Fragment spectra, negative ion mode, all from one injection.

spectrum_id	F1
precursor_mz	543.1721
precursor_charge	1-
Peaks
421.1496 | 999 C21H25O9-
403.2152 | 302
385.2405 | 46
359.2054 | 27
525.1834 | 23
377.1801 | 22
343.1902 | 16
361.1631 | 14
Interpretation: Ion formula probably C24H31O14-. Confidence 0.72. Retention time: 46.8 min. CE 35.

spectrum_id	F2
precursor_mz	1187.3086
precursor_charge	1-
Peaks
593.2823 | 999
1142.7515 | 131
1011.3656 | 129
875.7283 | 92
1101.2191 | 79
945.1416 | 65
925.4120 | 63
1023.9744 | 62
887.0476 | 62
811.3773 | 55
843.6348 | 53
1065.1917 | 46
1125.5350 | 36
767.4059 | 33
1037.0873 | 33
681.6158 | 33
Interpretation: Ion formula probably C54H59O30-. This ion alone may not settle the call. Some main peaks are unassigned, so the spectrum may be mixed. Retention time: 46.8 min. CE 35.

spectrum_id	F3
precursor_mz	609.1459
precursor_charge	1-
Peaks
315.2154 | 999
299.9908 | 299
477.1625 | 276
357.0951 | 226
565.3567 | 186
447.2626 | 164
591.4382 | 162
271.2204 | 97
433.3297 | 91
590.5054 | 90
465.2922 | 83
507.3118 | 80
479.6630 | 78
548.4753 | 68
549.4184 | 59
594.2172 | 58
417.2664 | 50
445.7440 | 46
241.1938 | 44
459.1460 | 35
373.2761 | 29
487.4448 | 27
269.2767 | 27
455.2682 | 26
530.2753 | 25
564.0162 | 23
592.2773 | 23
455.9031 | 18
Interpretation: Ion formula probably C27H29O16-. This scan alone may not settle the call. Some main peaks are unassigned, so the spectrum may be mixed. Retention time: 46.9 min. CE 35.

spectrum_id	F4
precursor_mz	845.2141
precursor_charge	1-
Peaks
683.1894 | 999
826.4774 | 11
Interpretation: Ion formula probably C39H41O21-. This scan alone may not settle the call. Retention time: 45.4 min. CE 35.

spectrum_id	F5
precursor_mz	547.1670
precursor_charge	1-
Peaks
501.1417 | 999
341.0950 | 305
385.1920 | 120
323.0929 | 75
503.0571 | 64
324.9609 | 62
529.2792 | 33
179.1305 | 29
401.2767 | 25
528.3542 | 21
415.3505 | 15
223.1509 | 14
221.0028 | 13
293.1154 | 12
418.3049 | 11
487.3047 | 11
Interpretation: Ion formula probably C23H31O15-. This scan alone may not settle the call. Some main peaks are unassigned, so the spectrum may be mixed. Retention time: 45.5 min. CE 35.

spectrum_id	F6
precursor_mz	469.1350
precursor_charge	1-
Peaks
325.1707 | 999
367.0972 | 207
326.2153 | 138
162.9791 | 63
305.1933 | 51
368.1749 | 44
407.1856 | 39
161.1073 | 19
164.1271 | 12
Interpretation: The ion is C21H25O12-. This scan alone may not settle the call. Some main peaks are unassigned, so the spectrum may be mixed. Retention time: 45.9 min. CE 35.

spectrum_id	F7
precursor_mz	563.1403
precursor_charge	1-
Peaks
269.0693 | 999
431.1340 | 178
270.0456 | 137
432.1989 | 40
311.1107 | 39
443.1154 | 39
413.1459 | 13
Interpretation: Ion formula probably C26H27O14-. This ion alone may not settle the call. Retention time: 46.5 min. CE 35.

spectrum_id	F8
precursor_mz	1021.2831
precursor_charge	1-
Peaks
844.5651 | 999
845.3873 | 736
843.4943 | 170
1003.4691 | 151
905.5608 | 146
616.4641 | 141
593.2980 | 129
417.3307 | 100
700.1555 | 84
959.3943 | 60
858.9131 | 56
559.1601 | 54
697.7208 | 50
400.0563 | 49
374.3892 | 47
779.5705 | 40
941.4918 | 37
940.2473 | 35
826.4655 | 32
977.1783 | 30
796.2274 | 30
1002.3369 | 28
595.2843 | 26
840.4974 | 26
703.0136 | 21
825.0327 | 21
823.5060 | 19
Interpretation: Ion formula probably C46H53O26-. Some main peaks are unassigned, so the spectrum may be mixed. Retention time: 46.6 min. CE 35.

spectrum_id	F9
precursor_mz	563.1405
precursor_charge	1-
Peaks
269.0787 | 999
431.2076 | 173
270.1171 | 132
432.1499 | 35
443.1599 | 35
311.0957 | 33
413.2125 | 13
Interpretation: The ion is C26H27O14-. This scan alone may not settle the call. Some main peaks are unassigned, so the spectrum may be mixed. Retention time: 46.9 min. CE 35.

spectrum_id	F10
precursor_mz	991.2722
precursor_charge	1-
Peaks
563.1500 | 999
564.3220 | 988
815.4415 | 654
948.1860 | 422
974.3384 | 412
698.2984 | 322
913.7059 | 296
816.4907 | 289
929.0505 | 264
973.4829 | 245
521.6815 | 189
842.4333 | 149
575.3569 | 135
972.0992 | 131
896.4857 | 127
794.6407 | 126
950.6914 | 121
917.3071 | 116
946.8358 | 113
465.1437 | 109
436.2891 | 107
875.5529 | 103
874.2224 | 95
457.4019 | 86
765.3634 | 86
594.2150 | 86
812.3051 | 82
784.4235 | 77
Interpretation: Ion formula probably C45H51O25-. Some main peaks are unassigned, so the spectrum may be mixed. Retention time: 46.6 min. CE 35.

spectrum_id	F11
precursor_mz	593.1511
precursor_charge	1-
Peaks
299.1089 | 999 C21H15O2-
284.0880 | 244
461.1121 | 129
285.1799 | 90
341.1515 | 43
473.2039 | 30
447.1410 | 22
443.1483 | 18
Interpretation: Ion formula probably C27H29O15-. This scan alone may not settle the call. Confidence 0.83. Retention time: 46.7 min. CE 35.
Chance of each structure for C26H28O13 [M+HCOO]-: COc1ccc2c(c1OC)OC1c3ccc(OC4OC(COC(=O)CC(=O)O)C(O)C(O)C4O)cc3OCC21 12%; something else 88%

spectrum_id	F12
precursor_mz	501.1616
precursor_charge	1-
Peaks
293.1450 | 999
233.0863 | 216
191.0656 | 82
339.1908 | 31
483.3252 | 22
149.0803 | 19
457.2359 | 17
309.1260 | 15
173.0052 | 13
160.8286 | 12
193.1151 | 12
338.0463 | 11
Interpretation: Ion formula probably C22H29O13-. This ion alone may not settle the call. Retention time: 45.6 min. CE 35.

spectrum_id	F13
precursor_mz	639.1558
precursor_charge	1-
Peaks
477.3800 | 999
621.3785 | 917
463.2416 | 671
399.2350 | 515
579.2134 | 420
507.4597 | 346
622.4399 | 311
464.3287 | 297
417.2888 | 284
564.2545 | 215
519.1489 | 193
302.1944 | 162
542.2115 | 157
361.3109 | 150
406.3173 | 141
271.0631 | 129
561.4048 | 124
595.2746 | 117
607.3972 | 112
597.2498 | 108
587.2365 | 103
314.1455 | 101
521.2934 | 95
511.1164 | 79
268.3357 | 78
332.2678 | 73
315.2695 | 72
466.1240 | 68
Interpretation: Ion formula probably C28H31O17-. Some main peaks are unassigned, so the spectrum may be mixed. Retention time: 46.8 min. CE 35.

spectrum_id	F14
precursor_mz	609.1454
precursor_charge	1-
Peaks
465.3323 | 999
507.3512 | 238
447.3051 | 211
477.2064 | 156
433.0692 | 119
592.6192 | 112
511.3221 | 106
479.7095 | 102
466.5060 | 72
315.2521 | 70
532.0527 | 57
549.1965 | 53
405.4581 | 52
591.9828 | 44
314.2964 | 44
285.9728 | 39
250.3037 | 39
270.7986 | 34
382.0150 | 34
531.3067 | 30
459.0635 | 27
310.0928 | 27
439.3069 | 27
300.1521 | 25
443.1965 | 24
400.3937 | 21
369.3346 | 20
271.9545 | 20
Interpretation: Ion formula probably C27H29O16-. Some main peaks are unassigned, so the spectrum may be mixed. Retention time: 46.3 min. CE 35.

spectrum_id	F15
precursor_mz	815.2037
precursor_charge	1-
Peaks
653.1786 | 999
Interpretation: The ion is C38H39O20-. This scan alone may not settle the call. Retention time: 45.5 min. CE 35.

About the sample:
Listed for the study as a whole: Petroselinum crispum, blank sample
Instrument: LTQ-FT (Thermo Fisher Scientific)
Sample: organism: Petroselinum crispum; cultivar: Paramount; treatment: greenhouse grown, 34S labeled
Project: LC-MS analysis of parsley
Repository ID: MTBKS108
